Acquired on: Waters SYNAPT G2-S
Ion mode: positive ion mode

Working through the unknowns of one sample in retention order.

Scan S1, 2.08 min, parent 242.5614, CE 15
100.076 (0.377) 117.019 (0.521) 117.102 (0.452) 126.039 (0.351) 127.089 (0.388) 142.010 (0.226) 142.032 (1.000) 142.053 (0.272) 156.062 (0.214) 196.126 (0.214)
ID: Likely multiply charged ion. This ion alone may not settle the call. The spectrum may be mixed.

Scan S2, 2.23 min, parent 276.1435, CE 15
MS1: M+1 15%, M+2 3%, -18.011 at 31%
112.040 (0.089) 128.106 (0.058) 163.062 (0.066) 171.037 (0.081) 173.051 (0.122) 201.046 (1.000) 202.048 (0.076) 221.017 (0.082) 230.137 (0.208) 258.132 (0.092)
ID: Best ion formula, uncertain: C12H22NO6+. This spectrum alone may not be enough to confirm it. Much of the strong signal is not assigned to this ion.

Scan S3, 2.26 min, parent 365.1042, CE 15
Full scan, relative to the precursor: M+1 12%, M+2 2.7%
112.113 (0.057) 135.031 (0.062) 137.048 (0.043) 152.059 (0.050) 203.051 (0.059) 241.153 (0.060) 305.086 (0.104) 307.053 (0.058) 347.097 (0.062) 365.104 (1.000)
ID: Mass differences fit C2H4O2 to 305.086. By mass alone: 112.113 C7H14N+. Candidate ion formulas, none certain: C15H23N2NaO3PS+ (score 0.11, explains 69%).

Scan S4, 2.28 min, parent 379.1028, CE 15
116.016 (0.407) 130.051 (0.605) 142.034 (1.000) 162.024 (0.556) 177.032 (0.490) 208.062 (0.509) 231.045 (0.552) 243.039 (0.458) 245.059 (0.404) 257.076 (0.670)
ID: Likely multiply charged ion. This ion alone may not settle the call.

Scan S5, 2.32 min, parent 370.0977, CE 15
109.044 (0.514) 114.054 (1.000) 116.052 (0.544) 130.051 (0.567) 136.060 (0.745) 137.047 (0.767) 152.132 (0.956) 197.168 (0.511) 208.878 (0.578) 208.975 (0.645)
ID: Likely multiply charged ion. This ion alone may not settle the call.

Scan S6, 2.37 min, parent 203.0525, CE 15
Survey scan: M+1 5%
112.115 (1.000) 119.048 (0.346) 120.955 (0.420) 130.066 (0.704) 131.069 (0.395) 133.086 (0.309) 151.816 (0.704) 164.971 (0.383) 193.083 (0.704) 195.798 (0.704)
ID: By mass alone: 130.066 C9H8N+. Often a marker: 130.066 (indole methylene); isomers are possible.

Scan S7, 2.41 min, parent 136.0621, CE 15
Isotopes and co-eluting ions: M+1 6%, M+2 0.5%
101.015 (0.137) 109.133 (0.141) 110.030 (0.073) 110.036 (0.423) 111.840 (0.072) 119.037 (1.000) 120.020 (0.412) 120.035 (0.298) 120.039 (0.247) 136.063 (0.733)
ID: Mass differences fit NH3 to 119.037. Ion formula C5H6N5+; adduct and structure open. This scan alone may not settle the call.

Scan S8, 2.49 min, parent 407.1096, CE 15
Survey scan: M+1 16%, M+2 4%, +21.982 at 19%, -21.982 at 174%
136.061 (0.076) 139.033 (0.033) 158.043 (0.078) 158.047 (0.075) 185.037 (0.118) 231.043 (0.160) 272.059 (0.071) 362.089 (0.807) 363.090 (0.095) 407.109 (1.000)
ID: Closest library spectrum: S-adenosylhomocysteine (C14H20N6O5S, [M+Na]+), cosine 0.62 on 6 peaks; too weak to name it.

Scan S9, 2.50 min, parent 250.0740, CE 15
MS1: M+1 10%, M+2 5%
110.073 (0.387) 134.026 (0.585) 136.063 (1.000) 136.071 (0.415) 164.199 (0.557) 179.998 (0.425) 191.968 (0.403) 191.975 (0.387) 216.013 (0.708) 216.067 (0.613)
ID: Not annotated.

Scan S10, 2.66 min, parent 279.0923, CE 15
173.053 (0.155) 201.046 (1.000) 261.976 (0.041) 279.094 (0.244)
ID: Mass differences fit C6H6 to 201.046. Tentatively Triphenylphosphine oxide, O=P(c1ccccc1)(c1ccccc1)c1ccccc1 (C18H15OP, [M+H]+). Likely class: Benzene and substituted derivatives.
Chance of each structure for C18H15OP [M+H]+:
- Triphenylphosphine oxide, O=P(c1ccccc1)(c1ccccc1)c1ccccc1 (0.58)
- 2-diphenylphosphanylcyclohexa-2,4-dien-1-one, O=C1CC=CC=C1P(c1ccccc1)c1ccccc1 (0.04)
- not listed (0.38)

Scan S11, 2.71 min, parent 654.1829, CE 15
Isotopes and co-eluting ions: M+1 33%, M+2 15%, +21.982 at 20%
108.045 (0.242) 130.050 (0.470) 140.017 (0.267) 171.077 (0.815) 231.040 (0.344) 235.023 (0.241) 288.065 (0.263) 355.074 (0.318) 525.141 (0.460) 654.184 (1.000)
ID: Best ion formula, uncertain: C22H36N7O12S2+.

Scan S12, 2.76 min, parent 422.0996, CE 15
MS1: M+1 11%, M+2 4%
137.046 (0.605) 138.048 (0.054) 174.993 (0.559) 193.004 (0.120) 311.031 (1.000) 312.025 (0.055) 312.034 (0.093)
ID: Likely multiply charged ion. This ion alone may not settle the call.

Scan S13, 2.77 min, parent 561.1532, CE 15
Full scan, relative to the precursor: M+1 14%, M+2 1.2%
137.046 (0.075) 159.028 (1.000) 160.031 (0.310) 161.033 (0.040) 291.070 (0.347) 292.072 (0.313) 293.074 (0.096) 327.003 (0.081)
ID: No confident match or formula.

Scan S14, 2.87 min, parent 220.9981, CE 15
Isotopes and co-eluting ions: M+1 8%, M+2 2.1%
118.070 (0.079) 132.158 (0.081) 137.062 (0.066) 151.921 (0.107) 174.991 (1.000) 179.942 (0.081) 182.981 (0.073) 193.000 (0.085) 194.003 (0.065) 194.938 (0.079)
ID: Not annotated.

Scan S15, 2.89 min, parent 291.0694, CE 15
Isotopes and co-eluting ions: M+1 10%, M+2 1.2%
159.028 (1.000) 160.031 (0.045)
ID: Mass differences fit C5H8O4 to 159.028. [M+Na]+ of C10H12N4O5, probably Inosine, O=c1nc[nH]c2c1ncn2C1OC(CO)C(O)C1O. Likely class: Purine nucleosides. This ion alone may not settle the call.

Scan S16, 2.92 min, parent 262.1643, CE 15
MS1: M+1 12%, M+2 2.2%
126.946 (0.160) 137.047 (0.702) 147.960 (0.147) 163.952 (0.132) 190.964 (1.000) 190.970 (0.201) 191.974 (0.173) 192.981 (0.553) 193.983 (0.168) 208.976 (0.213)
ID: Unknown.

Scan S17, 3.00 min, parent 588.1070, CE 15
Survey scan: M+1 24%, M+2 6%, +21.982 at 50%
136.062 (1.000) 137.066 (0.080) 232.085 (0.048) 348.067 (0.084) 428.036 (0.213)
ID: Tentatively CCOC1OC(COP(=O)(O)OP(=O)(O)OCC2OC(n3cnc4c(N)ncnc43)C(O)C2O)C(O)C1O or a related isomer (C17H27N5O14P2, [M+H]+).
Chance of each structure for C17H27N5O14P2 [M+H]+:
- CCOC1OC(COP(=O)(O)OP(=O)(O)OCC2OC(n3cnc4c(N)ncnc43)C(O)C2O)C(O)C1O (0.54)
- not listed (0.46)

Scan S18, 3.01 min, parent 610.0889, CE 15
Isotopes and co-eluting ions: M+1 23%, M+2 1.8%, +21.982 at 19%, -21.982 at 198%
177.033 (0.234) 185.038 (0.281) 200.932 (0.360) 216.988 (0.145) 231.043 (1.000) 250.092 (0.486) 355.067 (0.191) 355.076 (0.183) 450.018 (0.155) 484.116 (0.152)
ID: Tentatively CCOC1OC(COP(=O)(O)OP(=O)(O)OCC2OC(n3cnc4c(N)ncnc43)C(O)C2O)C(O)C1O or a related isomer (C17H27N5O14P2, [M+Na]+). Likely class: Purine nucleotides. This scan alone may not settle the call.
Chance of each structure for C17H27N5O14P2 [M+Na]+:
- CCOC1OC(COP(=O)(O)OP(=O)(O)OCC2OC(n3cnc4c(N)ncnc43)C(O)C2O)C(O)C1O (0.51)
- Nc1ncnc2c1ncn2C1OC(COP(=O)(O)OP(=O)(O)OC2CC(CO)C(O)C(O)C2O)C(O)C1O (0.07)
- not listed (0.42)

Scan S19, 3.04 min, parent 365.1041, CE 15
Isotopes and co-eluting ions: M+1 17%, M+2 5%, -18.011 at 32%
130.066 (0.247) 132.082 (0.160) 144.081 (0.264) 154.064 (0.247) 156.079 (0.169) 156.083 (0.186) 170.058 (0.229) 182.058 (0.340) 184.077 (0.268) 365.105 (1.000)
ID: By mass alone: 144.081 C10H10N+, 132.082 C9H10N+.

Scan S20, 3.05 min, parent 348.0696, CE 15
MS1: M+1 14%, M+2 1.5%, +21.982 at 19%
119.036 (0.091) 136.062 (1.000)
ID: [M+H]+ of C10H14N5O7P; probably adenosine 5'-monophosphate, Nc1ncnc2c1ncn2C1OC(COP(=O)(O)O)C(O)C1O or a near isomer.
Chance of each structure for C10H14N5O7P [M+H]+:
- adenosine 5'-monophosphate, Nc1ncnc2c1ncn2C1OC(COP(=O)(O)O)C(O)C1O (0.28)
- 3'-AMP, Nc1ncnc2c1ncn2C1OC(CO)C(OP(=O)(O)O)C1O (0.05)
- 2'-Adenylic acid, Nc1ncnc2c1ncn2C1OC(CO)C(O)C1OP(=O)(O)O (0.04)
- not listed (0.63)

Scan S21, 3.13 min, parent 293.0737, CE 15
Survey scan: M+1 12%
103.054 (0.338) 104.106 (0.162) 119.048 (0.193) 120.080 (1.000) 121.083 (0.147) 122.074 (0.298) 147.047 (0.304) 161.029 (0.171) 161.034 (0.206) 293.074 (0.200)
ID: Mass differences fit C5H8O4 to 161.034. By mass alone: 103.054 C8H7+.

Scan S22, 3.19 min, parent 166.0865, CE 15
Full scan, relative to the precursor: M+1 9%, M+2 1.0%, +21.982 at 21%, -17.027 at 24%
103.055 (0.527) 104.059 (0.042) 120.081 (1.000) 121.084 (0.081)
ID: Mass differences fit CH2O2 to 120.081. [M+H]+ of C9H11NO2; probably Phenylalanine, NC(Cc1ccccc1)C(=O)O or a near isomer.
Chance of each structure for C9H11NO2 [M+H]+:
- Phenylalanine, NC(Cc1ccccc1)C(=O)O (0.46)
- not listed (0.54)

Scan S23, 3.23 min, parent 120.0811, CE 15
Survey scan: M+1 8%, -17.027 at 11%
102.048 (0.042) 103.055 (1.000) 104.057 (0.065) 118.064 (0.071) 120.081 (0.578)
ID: Mass differences fit NH3 to 103.055. By mass alone: 103.055 C8H7+.

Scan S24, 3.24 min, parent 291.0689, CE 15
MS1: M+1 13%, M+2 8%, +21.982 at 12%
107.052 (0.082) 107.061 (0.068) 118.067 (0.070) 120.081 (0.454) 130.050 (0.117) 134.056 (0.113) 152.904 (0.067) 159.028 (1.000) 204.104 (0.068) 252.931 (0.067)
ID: Mass differences fit C5H8O4 to 159.028. Best ion formula, uncertain: C10H12N4NaO5+. This spectrum alone may not be enough to confirm it.
Chance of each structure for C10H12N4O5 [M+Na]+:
- Inosine, O=c1nc[nH]c2c1ncn2C1OC(CO)C(O)C1O (0.49)
- Allopurinol riboside, OCC1OC(n2ncc3c(O)ncnc32)C(O)C1O (0.06)
- not listed (0.45)

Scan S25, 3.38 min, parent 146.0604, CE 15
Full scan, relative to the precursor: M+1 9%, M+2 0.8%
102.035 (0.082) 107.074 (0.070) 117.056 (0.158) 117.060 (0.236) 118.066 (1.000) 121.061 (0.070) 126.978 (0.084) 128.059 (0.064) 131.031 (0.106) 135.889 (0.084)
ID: Mass differences fit CO to 118.066. Ion formula C9H8NO+; adduct and structure open. This scan alone may not settle the call.

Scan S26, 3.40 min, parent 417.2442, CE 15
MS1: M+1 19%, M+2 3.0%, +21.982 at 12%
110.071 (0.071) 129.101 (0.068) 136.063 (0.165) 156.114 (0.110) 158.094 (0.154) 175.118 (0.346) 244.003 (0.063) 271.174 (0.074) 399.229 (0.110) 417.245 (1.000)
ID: Ion formula C17H33N6O6+; adduct and structure open. This scan alone may not settle the call.

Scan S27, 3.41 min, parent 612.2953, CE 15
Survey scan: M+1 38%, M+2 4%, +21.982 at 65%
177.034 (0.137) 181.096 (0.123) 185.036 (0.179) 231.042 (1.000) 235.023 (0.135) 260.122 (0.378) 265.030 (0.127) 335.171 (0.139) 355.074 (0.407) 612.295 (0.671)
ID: No annotation.

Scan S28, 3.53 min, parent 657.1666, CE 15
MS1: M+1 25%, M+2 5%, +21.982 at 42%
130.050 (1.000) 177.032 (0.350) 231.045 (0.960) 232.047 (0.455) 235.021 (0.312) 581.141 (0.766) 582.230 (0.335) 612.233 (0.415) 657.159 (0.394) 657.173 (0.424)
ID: By mass alone: 130.050 C5H8NO3+.

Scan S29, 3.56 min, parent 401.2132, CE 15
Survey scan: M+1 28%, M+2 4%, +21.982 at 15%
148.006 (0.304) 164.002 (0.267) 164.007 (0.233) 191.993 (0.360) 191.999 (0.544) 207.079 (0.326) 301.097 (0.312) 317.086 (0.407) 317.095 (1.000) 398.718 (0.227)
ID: Not annotated.

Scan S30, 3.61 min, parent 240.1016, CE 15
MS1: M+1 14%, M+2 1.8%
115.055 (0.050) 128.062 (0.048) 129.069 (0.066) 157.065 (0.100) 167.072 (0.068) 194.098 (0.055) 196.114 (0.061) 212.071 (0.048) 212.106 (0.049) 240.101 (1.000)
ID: Probably not a sample metabolite as such: calcium adduct ion, CaC9H18N3O2+.

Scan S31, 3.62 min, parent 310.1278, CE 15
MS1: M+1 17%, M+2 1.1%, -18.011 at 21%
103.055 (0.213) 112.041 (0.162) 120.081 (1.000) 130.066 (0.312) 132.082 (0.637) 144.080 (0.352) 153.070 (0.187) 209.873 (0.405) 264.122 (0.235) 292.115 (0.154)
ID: Mass differences fit C6H12O6 to 130.066. Best ion formula, uncertain: C15H20NO6+. This scan alone may not settle the call.

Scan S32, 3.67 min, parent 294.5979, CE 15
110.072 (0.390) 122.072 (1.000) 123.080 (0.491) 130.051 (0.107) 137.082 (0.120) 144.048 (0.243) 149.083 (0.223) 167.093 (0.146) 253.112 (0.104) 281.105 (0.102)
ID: Likely multiply charged ion. This ion alone may not settle the call.

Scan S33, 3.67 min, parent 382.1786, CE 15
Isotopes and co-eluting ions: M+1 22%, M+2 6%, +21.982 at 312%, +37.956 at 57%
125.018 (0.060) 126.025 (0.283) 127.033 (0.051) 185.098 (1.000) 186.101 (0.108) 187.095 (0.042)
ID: Candidate ion formulas, none certain: C18H28N3O4S+ (score 0.42, explains 85%).

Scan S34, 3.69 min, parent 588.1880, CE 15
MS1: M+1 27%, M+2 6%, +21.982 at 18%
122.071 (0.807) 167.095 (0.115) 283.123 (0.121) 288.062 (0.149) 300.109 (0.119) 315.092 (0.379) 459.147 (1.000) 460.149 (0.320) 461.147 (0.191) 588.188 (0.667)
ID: Mass differences fit C5H7NO3 to 459.147. By mass alone: 122.071 C6H8N3+.
